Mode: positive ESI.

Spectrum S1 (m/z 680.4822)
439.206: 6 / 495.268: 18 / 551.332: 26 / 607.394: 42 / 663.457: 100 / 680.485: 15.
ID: [M+NH4]+ of C42H63O4P; best candidate, uncertain: Tris(2,4-di-tert-butylphenyl)phosphate, CC(C)(C)c1ccc(OP(=O)(Oc2ccc(C(C)(C)C)cc2C(C)(C)C)Oc2ccc(C(C)(C)C)cc2C(C)(C)C)c(C(C)(C)C)c1. RT 7.6 min.
Ranked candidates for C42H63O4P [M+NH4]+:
Tris(2,4-di-tert-butylphenyl)phosphate, CC(C)(C)c1ccc(OP(=O)(Oc2ccc(C(C)(C)C)cc2C(C)(C)C)Oc2ccc(C(C)(C)C)cc2C(C)(C)C)c(C(C)(C)C)c1 (61%)
tris(3,5-ditert-butylphenyl) phosphate, CC(C)(C)c1cc(OP(=O)(Oc2cc(C(C)(C)C)cc(C(C)(C)C)c2)Oc2cc(C(C)(C)C)cc(C(C)(C)C)c2)cc(C(C)(C)C)c1 (4%)
other (35%)
Assigned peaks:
680.485: precursor
663.457: C42H64O4P+
607.394: C38H56O4P+
551.332: C34H48O4P+
495.268: C30H40O4P+
439.206: C26H32O4P+

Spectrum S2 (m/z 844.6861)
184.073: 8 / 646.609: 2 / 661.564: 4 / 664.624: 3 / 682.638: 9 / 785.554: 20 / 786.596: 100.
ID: Ion formula C48H94NO10+; adduct and structure open. RT 7.7 min.

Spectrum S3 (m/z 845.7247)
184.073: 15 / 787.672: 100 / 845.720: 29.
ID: Probably HexCer 42:1;O3, C48H93NO9, as [M+NH4]+. This scan alone may not settle the call. RT 7.8 min.
Assigned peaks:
845.720: precursor
787.672: C45H91N2O8+

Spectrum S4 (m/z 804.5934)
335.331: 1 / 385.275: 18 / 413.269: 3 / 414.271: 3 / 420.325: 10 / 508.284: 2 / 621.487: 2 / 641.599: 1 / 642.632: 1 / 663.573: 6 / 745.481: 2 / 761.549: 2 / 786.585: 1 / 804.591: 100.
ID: Probably PE O-42:7, C47H82NO7P, as [M+H]+. RT 7.8 min.
Assigned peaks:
804.591: precursor
786.585: C47H81NO6P+
761.549: C45H78O7P+
663.573: C45H75O3+
508.284: C27H43NO6P+
385.275: C25H37O3+
335.331: C23H43O+

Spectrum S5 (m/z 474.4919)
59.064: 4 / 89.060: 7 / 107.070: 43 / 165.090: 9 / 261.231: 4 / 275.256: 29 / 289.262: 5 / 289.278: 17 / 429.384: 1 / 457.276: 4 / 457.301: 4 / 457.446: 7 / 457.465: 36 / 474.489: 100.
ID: C29H64NO3+; most likely C29H60O3 as [M+NH4]+. No structure assigned. This scan alone may not settle the call. RT 7.8 min.
Ranked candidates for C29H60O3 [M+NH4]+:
1-[2-(2-dodecoxyethoxy)ethoxy]tridecane, CCCCCCCCCCCCCOCCOCCOCCCCCCCCCCCC (32%)
other (68%)
Assigned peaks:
474.489: precursor
457.465: C29H61O3+
275.256: C16H35O3+
107.070: C4H11O3+

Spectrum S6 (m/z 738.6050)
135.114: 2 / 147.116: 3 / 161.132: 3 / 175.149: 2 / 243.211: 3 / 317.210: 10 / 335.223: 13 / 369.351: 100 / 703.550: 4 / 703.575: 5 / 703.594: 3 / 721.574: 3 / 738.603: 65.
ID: [M+NH4]+ of C47H76O5; a weak lead is CCCCCC(O)C=CC1C(O)CC(=O)C1CC=CCCCC(=O)OC1CCC2(C)C(=CCC3C2CCC2(C)C(C(C)CCCC(C)C)CCC32)C1 or something close to it. Class: Steroids and steroid derivatives. RT 7.8 min.
Ranked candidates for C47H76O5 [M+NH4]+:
CCCCCC(O)C=CC1C(O)CC(=O)C1CC=CCCCC(=O)OC1CCC2(C)C(=CCC3C2CCC2(C)C(C(C)CCCC(C)C)CCC32)C1 (30%)
other (70%)
Assigned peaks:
738.603: precursor
369.351: C27H45+
335.223: C20H31O4+
317.210: C20H29O3+

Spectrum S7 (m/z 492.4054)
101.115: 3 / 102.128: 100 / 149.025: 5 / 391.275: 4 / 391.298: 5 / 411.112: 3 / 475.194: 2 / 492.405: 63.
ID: Tentative composition C30H54NO4+. RT 7.9 min.

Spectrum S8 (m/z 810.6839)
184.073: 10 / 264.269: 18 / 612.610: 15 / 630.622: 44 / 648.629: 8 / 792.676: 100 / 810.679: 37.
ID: Tentatively the lipid HexCer 42:2;O2 (C48H91NO8, [M+H]+). RT 8.0 min.
Assigned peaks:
810.679: precursor
792.676: C48H90NO7+
648.629: C42H82NO3+
630.622: C42H80NO2+
612.610: C42H78NO+
264.269: C18H34N+

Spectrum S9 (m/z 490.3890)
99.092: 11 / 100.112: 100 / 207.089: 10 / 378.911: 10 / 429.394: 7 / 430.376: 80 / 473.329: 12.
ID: Small ions: 100.112 C6H14N+, 99.092 C5H11N2+. RT 8.0 min.

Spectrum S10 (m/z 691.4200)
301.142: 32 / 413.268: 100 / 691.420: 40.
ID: Tentative composition C40H60NaO8+. This scan alone may not settle the call. RT 8.0 min.

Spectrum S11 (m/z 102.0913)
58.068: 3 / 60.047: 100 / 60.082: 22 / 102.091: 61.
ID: Tentative composition C5H12NO+. Much of the strong signal is not assigned to this ion. RT 8.1 min.

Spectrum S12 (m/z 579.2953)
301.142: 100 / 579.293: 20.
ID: Ion formula C32H44NaO8+; adduct and structure open. This scan alone may not settle the call. RT 8.1 min.

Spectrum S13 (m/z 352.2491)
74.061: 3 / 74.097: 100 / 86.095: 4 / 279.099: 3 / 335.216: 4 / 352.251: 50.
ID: Ion formula C20H34NO4+; adduct and structure open. This scan alone may not settle the call. RT 8.1 min.
Assigned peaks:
352.251: precursor
74.097: C4H12N+

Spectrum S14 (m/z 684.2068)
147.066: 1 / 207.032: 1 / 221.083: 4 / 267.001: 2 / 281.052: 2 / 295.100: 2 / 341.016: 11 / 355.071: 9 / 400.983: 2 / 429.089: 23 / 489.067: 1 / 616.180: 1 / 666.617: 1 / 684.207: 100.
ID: Likely siloxane background ion. RT 8.1 min.

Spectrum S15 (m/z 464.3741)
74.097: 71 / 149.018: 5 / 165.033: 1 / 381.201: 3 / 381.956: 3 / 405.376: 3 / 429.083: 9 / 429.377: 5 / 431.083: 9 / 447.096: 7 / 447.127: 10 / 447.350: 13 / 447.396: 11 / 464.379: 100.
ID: Formula candidates: C28H50NO4+, score 0.57. Under C28H50NO4+: peaks explained: 447.350 C28H47O4+, 405.376 C27H49O2+. RT 8.1 min.

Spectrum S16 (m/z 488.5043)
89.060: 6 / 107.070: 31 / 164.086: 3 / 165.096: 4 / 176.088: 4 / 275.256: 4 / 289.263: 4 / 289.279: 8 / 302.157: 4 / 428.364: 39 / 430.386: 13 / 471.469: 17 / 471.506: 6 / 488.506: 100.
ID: Ion formula C30H66NO3+; adduct and structure open. This scan alone may not settle the call. RT 8.2 min.

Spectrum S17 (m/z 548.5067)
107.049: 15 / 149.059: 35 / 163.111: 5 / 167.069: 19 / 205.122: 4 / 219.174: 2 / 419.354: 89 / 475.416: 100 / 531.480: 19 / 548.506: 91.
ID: Likely Irganox 1076, CCCCCCCCCCCCCCCCCCOC(=O)CCc1cc(C(C)(C)C)c(O)c(C(C)(C)C)c1 or a close isomer (C35H62O3, [M+NH4]+). Class: Fatty Acyls. RT 8.2 min.
Ranked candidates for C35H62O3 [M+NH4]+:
Irganox 1076, CCCCCCCCCCCCCCCCCCOC(=O)CCc1cc(C(C)(C)C)c(O)c(C(C)(C)C)c1 (77%)
octadecyl 3-(2,3-ditert-butyl-4-hydroxyphenyl)propanoate, CCCCCCCCCCCCCCCCCCOC(=O)CCc1ccc(O)c(C(C)(C)C)c1C(C)(C)C (3%)
other (20%)
Assigned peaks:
548.506: precursor
531.480: C35H63O3+
475.416: C31H55O3+
419.354: C27H47O3+
163.111: C11H15O+
149.059: C9H9O2+
107.049: C7H7O+

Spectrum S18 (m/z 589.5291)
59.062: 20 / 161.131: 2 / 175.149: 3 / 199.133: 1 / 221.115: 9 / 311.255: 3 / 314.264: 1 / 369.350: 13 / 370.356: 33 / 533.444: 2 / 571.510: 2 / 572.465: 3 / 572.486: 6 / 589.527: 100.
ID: Tentative composition C37H69N2O3+. This ion alone may not settle the call. RT 8.3 min.
Assigned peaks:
589.527: precursor
199.133: C11H19O3+
175.149: C13H19+
161.131: C12H17+

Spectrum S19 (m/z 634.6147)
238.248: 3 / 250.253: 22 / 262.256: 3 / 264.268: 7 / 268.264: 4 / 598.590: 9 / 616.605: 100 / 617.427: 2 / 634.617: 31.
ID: C41H80NO3+; most likely C41H79NO3 as [M+H]+. No structure assigned. Class: Sphingolipids. RT 8.3 min.
Assigned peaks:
634.617: precursor
616.605: C41H78NO2+
598.590: C41H76NO+
268.264: C17H34NO+
264.268: C18H34N+
250.253: C17H32N+

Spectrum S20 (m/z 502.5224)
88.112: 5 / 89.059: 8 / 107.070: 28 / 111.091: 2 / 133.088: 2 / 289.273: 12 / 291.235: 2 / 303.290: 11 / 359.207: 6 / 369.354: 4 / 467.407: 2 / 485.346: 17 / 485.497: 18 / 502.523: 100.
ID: Tentative composition C31H68NO3+. RT 8.4 min.
Ranked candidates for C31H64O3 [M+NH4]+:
CCCCCCCCCCCCCCCCCCCCCCCCCCCOCCOCCO (in silico) (11%)
CCCCCCCCCCCCCCOCCOCCOCCCCCCCCCCCCC (in silico) (4%)
other (85%)
Assigned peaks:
502.523: precursor
485.497: C31H65O3+
303.290: C18H39O3+
289.273: C17H37O3+
107.070: C4H11O3+

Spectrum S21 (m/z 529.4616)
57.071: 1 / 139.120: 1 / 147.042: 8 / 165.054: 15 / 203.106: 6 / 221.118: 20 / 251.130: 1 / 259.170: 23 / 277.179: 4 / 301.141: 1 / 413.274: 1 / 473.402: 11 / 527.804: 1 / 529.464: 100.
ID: [M+H]+ of C35H60O3; a weak lead is CCCCCCCCCCCCCCCCCCOC(=O)C=Cc1cc(C(C)(C)C)c(O)c(C(C)(C)C)c1 or something close to it. RT 8.4 min.
Ranked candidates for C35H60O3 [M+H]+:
CCCCCCCCCCCCCCCCCCOC(=O)C=Cc1cc(C(C)(C)C)c(O)c(C(C)(C)C)c1 (67%)
other (33%)
Assigned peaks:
529.464: precursor
473.402: C31H53O3+
277.179: C17H25O3+
259.170: C17H23O2+
221.118: C13H17O3+
203.106: C13H15O2+
165.054: C9H9O3+

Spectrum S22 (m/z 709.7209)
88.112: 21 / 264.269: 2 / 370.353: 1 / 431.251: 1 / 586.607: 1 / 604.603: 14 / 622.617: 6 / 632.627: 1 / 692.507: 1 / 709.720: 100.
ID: Formula candidates: C45H93N2O3+, score 0.16. Small ions: 88.112 C5H14N+. RT 8.6 min.

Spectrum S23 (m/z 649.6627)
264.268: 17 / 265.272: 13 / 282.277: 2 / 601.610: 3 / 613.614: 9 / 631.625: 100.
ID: Formula candidates: C42H85N2O2+, score 0.34. RT 8.6 min.

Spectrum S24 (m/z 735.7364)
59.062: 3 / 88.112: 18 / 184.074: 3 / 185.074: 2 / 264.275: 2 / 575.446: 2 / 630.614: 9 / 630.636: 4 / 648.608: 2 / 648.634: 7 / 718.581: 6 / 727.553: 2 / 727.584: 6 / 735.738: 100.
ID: Formula candidates: C47H95N2O3+, score 0.14. Small ions: 88.112 C5H14N+. RT 8.6 min.

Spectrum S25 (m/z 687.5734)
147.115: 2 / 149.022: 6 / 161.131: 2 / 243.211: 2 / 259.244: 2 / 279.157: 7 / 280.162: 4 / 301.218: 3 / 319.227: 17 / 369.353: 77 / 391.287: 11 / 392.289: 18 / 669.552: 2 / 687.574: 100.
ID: C47H75O3+; most likely C47H74O3 as [M+H]+. No structure assigned. Class: Steroids and steroid derivatives. RT 8.6 min.
Assigned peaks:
687.574: precursor
369.353: C27H45+
319.227: C20H31O3+
301.218: C20H29O2+

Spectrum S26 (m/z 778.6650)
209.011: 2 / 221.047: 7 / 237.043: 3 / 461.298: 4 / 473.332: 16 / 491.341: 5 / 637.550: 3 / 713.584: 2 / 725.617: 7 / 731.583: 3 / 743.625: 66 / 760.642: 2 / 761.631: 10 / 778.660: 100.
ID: Losses from the precursor: NH3 to 761.631, H2O + NH3 to 743.625. RT 8.6 min.

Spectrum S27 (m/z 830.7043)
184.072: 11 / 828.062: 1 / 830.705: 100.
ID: Probably PC O-40:1, C48H96NO7P, as [M+H]+. RT 8.6 min.
Assigned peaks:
830.705: precursor
184.072: C5H15NO4P+

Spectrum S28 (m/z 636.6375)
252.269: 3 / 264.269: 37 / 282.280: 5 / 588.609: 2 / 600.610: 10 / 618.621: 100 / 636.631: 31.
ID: Tentatively the lipid Cer 41:1;O2 (C41H81NO3, [M+H]+). RT 8.7 min.
Assigned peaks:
636.631: precursor
618.621: C41H80NO2+
600.610: C41H78NO+
282.280: C18H36NO+
264.269: C18H34N+

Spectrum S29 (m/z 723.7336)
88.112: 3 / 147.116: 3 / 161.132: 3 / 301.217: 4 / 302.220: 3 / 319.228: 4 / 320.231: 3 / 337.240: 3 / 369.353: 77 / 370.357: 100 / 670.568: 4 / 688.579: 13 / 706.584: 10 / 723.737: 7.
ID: Formula candidates: C46H95N2O3+, score 0.12. RT 8.8 min.

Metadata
Sample origin: Mus musculus
Treatment: high-fat diet
Strain: C57BL/6
Material: plasma
Time: 24 weeks of age
Title: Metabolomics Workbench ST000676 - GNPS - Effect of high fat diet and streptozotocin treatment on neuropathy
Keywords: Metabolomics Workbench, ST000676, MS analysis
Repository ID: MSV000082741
